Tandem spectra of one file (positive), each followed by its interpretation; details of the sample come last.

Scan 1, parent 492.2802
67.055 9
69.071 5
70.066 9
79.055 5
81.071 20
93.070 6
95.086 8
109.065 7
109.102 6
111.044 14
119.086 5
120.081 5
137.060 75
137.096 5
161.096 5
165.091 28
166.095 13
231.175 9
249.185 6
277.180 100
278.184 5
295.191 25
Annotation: Ion formula probably C22H39N5NaO6+. The call may need more than this one scan. Collision energy 27.5.
Annotated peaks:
  67.055 C5H7+
  69.071 C5H9+
  70.066 C4H8N+
  79.055 C6H7+
  81.071 C6H9+
  93.070 C7H9+
  95.086 C7H11+
  109.065 C7H9O+
  109.102 C8H13+
  111.044 C6H7O2+
  119.086 C9H11+
  120.081 C8H10N+
  137.060 C8H9O2+
  137.096 C9H13O+
  161.096 C11H13O+
  165.091 C10H13O2+
  231.175 C16H23O+
  249.185 C16H25O2+
  277.180 C17H25O3+

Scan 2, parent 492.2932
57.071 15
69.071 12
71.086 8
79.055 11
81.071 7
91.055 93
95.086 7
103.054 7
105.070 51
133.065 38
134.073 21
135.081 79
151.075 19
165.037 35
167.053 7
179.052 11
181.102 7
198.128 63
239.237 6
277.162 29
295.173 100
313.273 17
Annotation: Ion formula probably C31H42NO2S+. Collision energy 27.5.
Annotated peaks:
  57.071 C4H9+
  69.071 C5H9+
  71.086 C5H11+
  79.055 C6H7+
  81.071 C6H9+
  91.055 C7H7+
  95.086 C7H11+
  103.054 C8H7+
  105.070 C8H9+
  133.065 C9H9O+
  134.073 C9H10O+•
  135.081 C9H11O+
  151.075 C9H11O2+
  165.037 C9H9OS+
  167.053 C9H11OS+
  179.052 C10H11OS+
  181.102 C14H13+
  198.128 C14H16N+
  239.237 C16H31O+
  277.162 C17H25OS+
  295.173 C17H27O2S+

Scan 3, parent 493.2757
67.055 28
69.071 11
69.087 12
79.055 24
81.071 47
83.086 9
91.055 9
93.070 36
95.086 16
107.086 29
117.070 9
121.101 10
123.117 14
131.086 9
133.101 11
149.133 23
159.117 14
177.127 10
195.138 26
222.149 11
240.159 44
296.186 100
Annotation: Formula candidates: C22H41N2O10+ (score 0.64, explains 83%). Assuming C22H41N2O10+: assigned ions: 296.186 C16H26NO4+, 240.159 C13H22NO3+, 222.149 C13H20NO2+, 195.138 C12H19O2+, 177.127 C12H17O+, 159.117 C12H15+, 149.133 C11H17+, 133.101 C10H13+, 131.086 C10H11+, 123.117 C9H15+, 121.101 C9H13+, 117.070 C9H9+, 107.086 C8H11+, 95.086 C7H11+, 93.070 C7H9+, 91.055 C7H7+, 83.086 C6H11+, 81.071 C6H9+, 79.055 C6H7+, 69.071 C5H9+, 67.055 C5H7+. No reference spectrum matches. Collision energy 27.5.

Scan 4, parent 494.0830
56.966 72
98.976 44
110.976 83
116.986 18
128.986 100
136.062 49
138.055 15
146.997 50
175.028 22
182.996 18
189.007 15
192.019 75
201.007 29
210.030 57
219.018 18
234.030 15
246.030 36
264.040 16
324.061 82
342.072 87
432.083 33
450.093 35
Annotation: Low-mass fragments fit 138.055 C7H8NO2+, 136.062 C5H6N5+. Often a marker: 136.062 (protonated adenine); isomers are possible. Formula: undetermined. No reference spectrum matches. Collision energy 27.5.

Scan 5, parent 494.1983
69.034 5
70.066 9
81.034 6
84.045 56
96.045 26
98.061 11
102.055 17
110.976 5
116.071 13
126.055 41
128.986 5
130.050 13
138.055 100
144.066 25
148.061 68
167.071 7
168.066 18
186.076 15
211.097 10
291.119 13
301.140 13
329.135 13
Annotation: Tentatively CC(=O)NC1C(O)OC(CO)C(O)C1OC(C)C(=O)NC(C)C(=O)NC(CCC(=O)O)C(=O)O or a related isomer (C19H31N3O12, [M+H]+). Collision energy 27.5.
Structure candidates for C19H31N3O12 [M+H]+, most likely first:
  CC(=O)NC1C(O)OC(CO)C(O)C1OC(C)C(=O)NC(C)C(=O)NC(CCC(=O)O)C(=O)O 0.58
  none of these 0.42
Annotated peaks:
  69.034 C4H5O+
  70.066 C4H8N+
  81.034 C5H5O+
  84.045 C4H6NO+
  96.045 C5H6NO+
  98.061 C5H8NO+
  102.055 C4H8NO2+
  116.071 C5H10NO2+
  126.055 C6H8NO2+
  130.050 C5H8NO3+
  138.055 C7H8NO2+
  144.066 C6H10NO3+
  148.061 C5H10NO4+
  167.071 C9H11O3+
  168.066 C8H10NO3+
  186.076 C8H12NO4+
  211.097 C11H15O4+
  291.119 C11H19N2O7+
  301.140 C13H21N2O6+
  329.135 C14H21N2O7+

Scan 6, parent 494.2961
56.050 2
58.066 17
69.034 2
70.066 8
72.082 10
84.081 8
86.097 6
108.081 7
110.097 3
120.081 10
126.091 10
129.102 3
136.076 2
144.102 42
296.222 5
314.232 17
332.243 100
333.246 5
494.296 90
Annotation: Ion formula probably C23H44NO10+. Collision energy 27.5.
Annotated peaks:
  58.066 C3H8N+
  70.066 C4H8N+
  72.082 C4H10N+
  84.081 C5H10N+
  86.097 C5H12N+
  108.081 C7H10N+
  120.081 C8H10N+
  126.091 C7H12NO+
  144.102 C7H14NO2+
  296.222 C17H30NO3+
  314.232 C17H32NO4+
  332.243 C17H34NO5+
  494.296 C23H44NO10+ precursor

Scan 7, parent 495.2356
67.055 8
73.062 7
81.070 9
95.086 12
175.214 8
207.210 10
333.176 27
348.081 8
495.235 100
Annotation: Ion formula probably C27H36NaO7+. Collision energy 27.5.

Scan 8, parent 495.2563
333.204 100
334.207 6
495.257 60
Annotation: Ion formula probably C24H40NaO9+. Collision energy 27.5.
Annotated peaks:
  333.204 C18H30NaO4+
  495.257 C24H40NaO9+ precursor

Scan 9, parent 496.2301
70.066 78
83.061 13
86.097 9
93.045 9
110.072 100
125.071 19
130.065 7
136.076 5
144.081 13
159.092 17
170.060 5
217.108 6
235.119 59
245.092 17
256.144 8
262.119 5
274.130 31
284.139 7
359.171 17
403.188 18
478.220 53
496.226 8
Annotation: Mass differences fit H2O to 478.220. Low-mass fragments fit 159.092 C10H11N2+, 144.081 C10H10N+, 136.076 C8H10NO+, 130.065 C9H8N+, 125.071 C6H9N2O+, 110.072 C5H8N3+, 93.045 C5H5N2+, 86.097 C5H12N+, 83.061 C4H7N2+. Often a marker: 159.092 (tryptophan immonium), 110.072 (histidine immonium); isomers are possible. Formula: undetermined. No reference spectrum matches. Collision energy 27.5.

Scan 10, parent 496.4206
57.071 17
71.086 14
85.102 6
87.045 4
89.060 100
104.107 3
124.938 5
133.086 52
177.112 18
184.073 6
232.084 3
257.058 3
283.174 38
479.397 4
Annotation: Ion C26H58NO7+, likely [M+NH4]+ of C26H54O7; structure open. Collision energy 27.5.
Structure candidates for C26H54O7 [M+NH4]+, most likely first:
  3,6,9,12,15,18-Hexaoxadotriacontan-1-ol, CCCCCCCCCCCCCCOCCOCCOCCOCCOCCOCCO 0.30
  CCCCCCCCCCCCC(C)OCCOCCOCCOCCOCCOCCO (in silico) 0.07
  none of these 0.63
Annotated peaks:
  57.071 C4H9+
  71.086 C5H11+
  85.102 C6H13+

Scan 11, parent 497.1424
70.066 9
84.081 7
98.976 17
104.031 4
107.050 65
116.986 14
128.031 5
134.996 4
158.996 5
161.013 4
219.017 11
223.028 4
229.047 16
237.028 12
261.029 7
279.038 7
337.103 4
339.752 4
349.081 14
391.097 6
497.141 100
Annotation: Low-mass fragments fit 107.050 C7H7O+, 84.081 C5H10N+. Formula: undetermined. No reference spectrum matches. Collision energy 27.5.

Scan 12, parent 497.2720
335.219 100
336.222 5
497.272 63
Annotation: Ion C24H42NaO9+, likely [M+Na]+ of C24H42O9; structure open. Collision energy 27.5.

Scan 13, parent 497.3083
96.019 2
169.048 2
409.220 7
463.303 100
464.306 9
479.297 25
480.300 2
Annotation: Formula: undetermined. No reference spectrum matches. Collision energy 27.5.

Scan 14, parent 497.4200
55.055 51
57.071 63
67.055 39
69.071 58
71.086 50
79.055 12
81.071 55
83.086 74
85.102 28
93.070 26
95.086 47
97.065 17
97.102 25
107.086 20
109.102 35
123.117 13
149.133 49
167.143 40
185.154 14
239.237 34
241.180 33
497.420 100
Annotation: Ion formula probably C30H57O5+. Collision energy 27.5.
Annotated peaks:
  55.055 C4H7+
  57.071 C4H9+
  67.055 C5H7+
  69.071 C5H9+
  71.086 C5H11+
  79.055 C6H7+
  81.071 C6H9+
  83.086 C6H11+
  85.102 C6H13+
  93.070 C7H9+
  95.086 C7H11+
  97.065 C6H9O+
  97.102 C7H13+
  107.086 C8H11+
  109.102 C8H13+
  123.117 C9H15+
  149.133 C11H17+
  167.143 C11H19O+
  185.154 C11H21O2+
  239.237 C16H31O+
  241.180 C14H25O3+
  497.420 C30H57O5+ precursor

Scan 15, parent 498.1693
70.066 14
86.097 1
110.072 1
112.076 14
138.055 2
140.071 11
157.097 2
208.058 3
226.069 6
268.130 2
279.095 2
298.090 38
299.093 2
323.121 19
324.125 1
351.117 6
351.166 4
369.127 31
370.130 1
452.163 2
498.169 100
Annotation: Likely (anNAM)-Ae, CC(=O)NC1C2OCC(O2)C(O)C1OC(C)C(=O)NC(C)C(=O)NC(CCC(=O)O)C(=O)O or a close isomer (C19H29N3O11, [M+Na]+). Class: Carboxylic acids and derivatives. Collision energy 27.5.
Structure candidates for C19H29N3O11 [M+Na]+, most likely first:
  (anNAM)-Ae, CC(=O)NC1C2OCC(O2)C(O)C1OC(C)C(=O)NC(C)C(=O)NC(CCC(=O)O)C(=O)O 0.83
  none of these 0.17
Annotated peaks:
  70.066 C4H8N+
  112.076 C6H10NO+
  138.055 C7H8NO2+
  140.071 C7H10NO2+
  157.097 C7H13N2O2+
  208.058 C8H11NNaO4+
  226.069 C8H13NNaO5+
  268.130 C12H18N3O4+
  279.095 C11H16N2NaO5+
  323.121 C13H20N2NaO6+
  351.117 C14H20N2NaO7+
  351.166 C15H27O9+
  369.127 C14H22N2NaO8+
  498.169 C19H29N3NaO11+ precursor

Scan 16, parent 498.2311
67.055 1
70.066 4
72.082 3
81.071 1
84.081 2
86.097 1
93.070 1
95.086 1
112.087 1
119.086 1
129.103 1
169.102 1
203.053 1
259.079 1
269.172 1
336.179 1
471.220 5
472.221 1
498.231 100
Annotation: Mass differences fit HCN to 471.220, C6H10O5 to 336.179. Low-mass fragments fit 169.102 C13H13+, 129.103 C6H13N2O+, 119.086 C9H11+, 112.087 C5H10N3+, 95.086 C7H11+, 93.070 C7H9+, 84.081 C5H10N+, 67.055 C5H7+. Often a marker: 84.081 (lysine or pipecolate immonium); isomers are possible. Formula: undetermined. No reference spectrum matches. Collision energy 27.5.

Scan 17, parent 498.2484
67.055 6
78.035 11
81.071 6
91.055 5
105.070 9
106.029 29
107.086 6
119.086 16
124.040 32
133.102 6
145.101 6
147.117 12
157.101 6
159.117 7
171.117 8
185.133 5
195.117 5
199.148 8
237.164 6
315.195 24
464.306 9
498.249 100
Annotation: Ion C28H36NO7+, likely [M+H]+ of C28H35NO7; structure open. Class: Prenol lipids. Collision energy 27.5.
Annotated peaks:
  67.055 C5H7+
  78.035 C5H4N+
  81.071 C6H9+
  91.055 C7H7+
  105.070 C8H9+
  106.029 C6H4NO+
  107.086 C8H11+
  119.086 C9H11+
  124.040 C6H6NO2+
  133.102 C10H13+
  145.101 C11H13+
  147.117 C11H15+
  157.101 C12H13+
  159.117 C12H15+
  171.117 C13H15+
  185.133 C14H17+
  195.117 C15H15+
  199.148 C15H19+
  237.164 C18H21+
  315.195 C20H27O3+
  498.249 C28H36NO7+ precursor

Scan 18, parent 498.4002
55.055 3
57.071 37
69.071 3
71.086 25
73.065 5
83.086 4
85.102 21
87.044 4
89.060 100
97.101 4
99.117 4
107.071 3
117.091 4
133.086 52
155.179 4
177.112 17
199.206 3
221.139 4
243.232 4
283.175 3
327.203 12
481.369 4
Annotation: Tentatively CCCCCCCCCCCOCCOCCOCCOCCOCCOCCOCCO or a related isomer (C25H52O8, [M+NH4]+). Class: Organooxygen compounds. Collision energy 27.5.
Structure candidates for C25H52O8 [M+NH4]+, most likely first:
  CCCCCCCCCCOCC(C)OCCOCCOCCOCCOCCOCCO 0.30
  CCCCCCCCCCCOCCOCCOCCOCCOCCOCCOCCO 0.12
  none of these 0.58
Annotated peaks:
  57.071 C4H9+
  71.086 C5H11+
  73.065 C4H9O+
  85.102 C6H13+
  87.044 C4H7O2+
  89.060 C4H9O2+
  99.117 C7H15+
  133.086 C6H13O3+
  177.112 C8H17O4+
  243.232 C15H31O2+
  327.203 C14H31O8+

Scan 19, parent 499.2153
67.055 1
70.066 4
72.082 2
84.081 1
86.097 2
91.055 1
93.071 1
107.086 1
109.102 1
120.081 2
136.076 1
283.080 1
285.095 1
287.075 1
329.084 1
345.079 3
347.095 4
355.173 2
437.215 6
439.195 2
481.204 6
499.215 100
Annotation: Mass differences fit C2H4O2 to 439.195. Low-mass fragments fit 136.076 C8H10NO+, 120.081 C8H10N+, 109.102 C8H13+, 107.086 C8H11+, 93.071 C7H9+, 91.055 C7H7+, 86.097 C5H12N+, 84.081 C5H10N+. Often a marker: 136.076 (tyrosine immonium), 120.081 (phenylalanine immonium), 86.097 (leucine or isoleucine immonium); isomers are possible. Formula: undetermined. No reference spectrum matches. Collision energy 27.5.

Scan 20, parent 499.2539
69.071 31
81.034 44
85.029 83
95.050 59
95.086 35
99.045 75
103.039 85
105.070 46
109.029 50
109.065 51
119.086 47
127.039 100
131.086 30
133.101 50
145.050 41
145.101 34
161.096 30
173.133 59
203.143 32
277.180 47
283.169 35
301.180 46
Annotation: Low-mass fragments fit 173.133 C13H17+, 161.096 C11H13O+, 145.101 C11H13+, 133.101 C10H13+, 131.086 C10H11+, 127.039 C6H7O3+, 119.086 C9H11+, 109.065 C7H9O+, 109.029 C6H5O2+, 105.070 C8H9+, 103.039 C4H7O3+, 99.045 C5H7O2+, 95.086 C7H11+, 95.050 C6H7O+, 85.029 C4H5O2+. Formula: undetermined. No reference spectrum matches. Collision energy 27.5.

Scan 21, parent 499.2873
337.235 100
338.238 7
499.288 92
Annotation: Ion formula probably C24H44NaO9+. Collision energy 27.5.
Annotated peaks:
  337.235 C18H34NaO4+
  499.288 C24H44NaO9+ precursor

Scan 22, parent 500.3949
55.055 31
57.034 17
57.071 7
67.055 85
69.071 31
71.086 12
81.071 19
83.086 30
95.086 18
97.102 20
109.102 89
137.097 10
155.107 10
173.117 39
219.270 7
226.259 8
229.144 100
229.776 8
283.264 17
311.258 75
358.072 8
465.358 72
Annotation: Ion C28H54NO6+, likely [M+NH4]+ of C28H50O6; structure open. Class: Glycerolipids. Collision energy 27.5.
Annotated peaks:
  55.055 C4H7+
  57.034 C3H5O+
  57.071 C4H9+
  67.055 C5H7+
  69.071 C5H9+
  71.086 C5H11+
  81.071 C6H9+
  83.086 C6H11+
  95.086 C7H11+
  97.102 C7H13+
  109.102 C8H13+
  137.097 C9H13O+
  155.107 C9H15O2+
  173.117 C9H17O3+
  229.144 C12H21O4+
  283.264 C18H35O2+
  311.258 C19H35O3+
  465.358 C28H49O5+
